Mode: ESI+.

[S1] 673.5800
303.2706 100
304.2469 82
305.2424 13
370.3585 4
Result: Ion formula probably C45H76NaO2+. The selected precursor is its M+2 isotope peak. Elutes at 28.5 min.

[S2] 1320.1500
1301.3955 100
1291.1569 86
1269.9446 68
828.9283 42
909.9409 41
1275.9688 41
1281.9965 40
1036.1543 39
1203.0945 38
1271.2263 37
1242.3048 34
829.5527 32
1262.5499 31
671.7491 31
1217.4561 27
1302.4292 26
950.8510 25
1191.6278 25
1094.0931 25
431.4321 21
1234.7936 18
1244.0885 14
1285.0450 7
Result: The ion is C90H152NaO4+. Another ion of the same compound would help confirm this. Elutes at 28.6 min.

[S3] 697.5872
329.2451 100 C20H34NaO2+
697.5887 84 C47H78NaO2+ (precursor)
369.3514 13 C27H45+
161.1326 5 C12H17+
147.1169 5 C11H15+
175.1482 3
Result: Likely formula C47H78O2 ([M+Na]+, ion C47H78NaO2+). Likely class: Steroids and steroid derivatives. Estimated probability 0.95. Elutes at 28.6 min.

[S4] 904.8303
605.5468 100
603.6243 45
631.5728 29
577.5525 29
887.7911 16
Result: The ion is C57H110NO6+. Elutes at 28.6 min.

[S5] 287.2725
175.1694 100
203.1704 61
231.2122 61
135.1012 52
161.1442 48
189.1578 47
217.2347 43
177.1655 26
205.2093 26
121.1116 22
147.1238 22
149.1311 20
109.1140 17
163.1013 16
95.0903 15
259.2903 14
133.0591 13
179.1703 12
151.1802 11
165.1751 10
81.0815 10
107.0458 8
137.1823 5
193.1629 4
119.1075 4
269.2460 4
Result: The ion is C21H35+. A better scan would help confirm this. Much of the strong signal is not assigned to this ion. Elutes at 28.5 min.

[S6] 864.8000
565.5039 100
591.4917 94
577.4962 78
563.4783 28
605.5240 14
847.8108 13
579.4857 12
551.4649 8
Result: The ion is C54H106NO6+. A better scan would help confirm this. Much of the strong signal is not assigned to this ion. Elutes at 28.5 min.

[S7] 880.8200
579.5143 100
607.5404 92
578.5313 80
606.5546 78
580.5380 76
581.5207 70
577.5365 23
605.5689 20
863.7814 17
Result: Ion formula probably C55H108NO6+. The selected precursor is its M+2 isotope peak. Elutes at 28.6 min.

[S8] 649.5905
649.5918 100 C45H77O2+ (precursor)
361.3101 15 C24H41O2+
373.3100 14 C25H41O2+
333.2791 11 C22H37O2+
319.2635 10 C21H35O2+
95.0853 10 C7H11+
321.2787 9 C21H37O2+
109.1011 9 C8H13+
347.2944 8 C23H39O2+
387.3260 8 C26H43O2+
441.3727 8 C30H49O2+
341.3205 6 C25H41+
149.1325 6 C11H17+
135.1169 6 C10H15+
123.1169 6 C9H15+
327.3044 6 C24H39+
121.1012 6 C9H13+
301.2890 5 C22H37+
313.2889 5 C23H37+
163.1482 4 C12H19+
415.3576 4 C28H47O2+
189.1637 4 C14H21+
329.3201 4 C24H41+
307.2631 4 C20H35O2+
147.1169 4 C11H15+
219.2109 4 C16H27+
375.3257 4 C25H43O2+
137.1325 4 C10H17+
175.1482 4 C13H19+
193.1949 3 C14H25+
427.3573 3 C29H47O2+
97.1010 3 C7H13+
335.2944 3 C22H39O2+
287.2733 3 C21H35+
401.3403 3 C27H45O2+
107.0854 3 C8H11+
Result: A weak lead: CE 18:2, C45H76O2, [M+H]+. Estimated probability 0.51. Elutes at 28.5 min.

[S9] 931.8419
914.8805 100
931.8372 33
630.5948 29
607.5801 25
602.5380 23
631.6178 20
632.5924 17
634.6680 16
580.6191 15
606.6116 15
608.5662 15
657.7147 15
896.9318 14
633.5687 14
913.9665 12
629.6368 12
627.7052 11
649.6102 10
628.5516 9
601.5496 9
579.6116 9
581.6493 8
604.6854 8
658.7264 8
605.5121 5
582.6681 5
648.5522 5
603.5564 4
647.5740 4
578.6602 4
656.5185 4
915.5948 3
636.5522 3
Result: Ion formula probably C58H111N2O6+. Another ion of the same compound would help confirm this. Elutes at 28.4 min.

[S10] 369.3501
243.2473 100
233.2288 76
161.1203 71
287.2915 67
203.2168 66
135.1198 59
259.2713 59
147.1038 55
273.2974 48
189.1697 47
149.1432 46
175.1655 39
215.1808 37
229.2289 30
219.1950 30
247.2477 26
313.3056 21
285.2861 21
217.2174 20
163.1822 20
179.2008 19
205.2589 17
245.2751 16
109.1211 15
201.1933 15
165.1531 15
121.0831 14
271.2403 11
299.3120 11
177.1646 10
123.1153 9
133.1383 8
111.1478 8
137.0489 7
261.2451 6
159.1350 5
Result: Ion formula probably C27H45+. A better scan would help confirm this. Much of the strong signal is not assigned to this ion. Elutes at 28.5 min.

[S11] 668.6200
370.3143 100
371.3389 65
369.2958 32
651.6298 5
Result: Ion formula probably C41H82NO5+. A better scan would help confirm this. Much of the strong signal is not assigned to this ion. Elutes at 28.4 min.

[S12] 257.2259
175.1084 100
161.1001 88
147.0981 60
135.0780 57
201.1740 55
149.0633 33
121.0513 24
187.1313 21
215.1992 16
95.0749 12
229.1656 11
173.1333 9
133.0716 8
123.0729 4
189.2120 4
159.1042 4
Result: The ion is C19H29+. A better scan would help confirm this. Much of the strong signal is not assigned to this ion. Elutes at 28.5 min.

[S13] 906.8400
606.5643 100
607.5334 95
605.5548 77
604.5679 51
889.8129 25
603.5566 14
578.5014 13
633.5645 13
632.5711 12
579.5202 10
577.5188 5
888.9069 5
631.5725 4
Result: The ion is C57H110NO6+. The selected precursor is its M+2 isotope peak. Elutes at 28.6 min.

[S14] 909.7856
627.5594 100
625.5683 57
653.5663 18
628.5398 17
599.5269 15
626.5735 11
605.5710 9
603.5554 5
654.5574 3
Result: The ion is C57H106NaO6+. Another ion of the same compound would help confirm this. Elutes at 28.6 min.

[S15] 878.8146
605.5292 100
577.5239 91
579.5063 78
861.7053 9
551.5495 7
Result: Ion formula probably C55H108NO6+. Much of the strong signal is not assigned to this ion. Elutes at 28.6 min.

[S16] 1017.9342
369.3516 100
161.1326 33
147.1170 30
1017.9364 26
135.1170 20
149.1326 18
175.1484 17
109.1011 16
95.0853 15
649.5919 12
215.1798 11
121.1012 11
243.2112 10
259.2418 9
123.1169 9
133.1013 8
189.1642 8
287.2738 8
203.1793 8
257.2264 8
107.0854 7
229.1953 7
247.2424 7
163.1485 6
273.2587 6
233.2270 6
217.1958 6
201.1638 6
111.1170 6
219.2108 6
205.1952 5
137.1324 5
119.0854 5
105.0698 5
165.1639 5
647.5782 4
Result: Low-mass fragments fit 163.1485 C12H19+, 161.1326 C12H17+, 149.1326 C11H17+, 147.1170 C11H15+, 137.1324 C10H17+, 135.1170 C10H15+, 133.1013 C10H13+, 123.1169 C9H15+, 121.1012 C9H13+, 111.1170 C8H15+, 109.1011 C8H13+, 107.0854 C8H11+, 95.0853 C7H11+. No confident formula. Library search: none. Elutes at 28.4 min.

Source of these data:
Mass spectrometer: LTQ Velos ETD
Run type: pooled QC
Method: LC-MS/MS lipidomics positive mode
Data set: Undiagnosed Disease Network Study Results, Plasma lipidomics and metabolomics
